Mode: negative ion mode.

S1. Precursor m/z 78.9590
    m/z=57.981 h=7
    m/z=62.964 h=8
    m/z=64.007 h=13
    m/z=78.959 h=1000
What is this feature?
Best ion formula, uncertain: CClO2-. RT 14.1 min. Collision energy 30.

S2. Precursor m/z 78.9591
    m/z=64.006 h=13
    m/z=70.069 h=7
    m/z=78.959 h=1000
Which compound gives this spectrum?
Best ion formula, uncertain: CClO2-. A better scan would help confirm this. RT 14.2 min. Collision energy 30.

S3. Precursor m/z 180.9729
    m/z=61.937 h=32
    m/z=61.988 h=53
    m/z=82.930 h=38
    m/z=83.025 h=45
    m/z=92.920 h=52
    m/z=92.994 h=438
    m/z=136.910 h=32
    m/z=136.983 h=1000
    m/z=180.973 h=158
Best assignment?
Reads as inorganic or metal-containing ion. Confidence 0.80. RT 14.8 min. Collision energy 30.

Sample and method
MS platform: Thermo Q Exactive HF hybrid Orbitrap
Run type: pooled QC
Sample metadata: material: HEK cells; chromatography: HILIC; XBridge BEH Amide (100 x 2.1mm,2.5um)
Dataset: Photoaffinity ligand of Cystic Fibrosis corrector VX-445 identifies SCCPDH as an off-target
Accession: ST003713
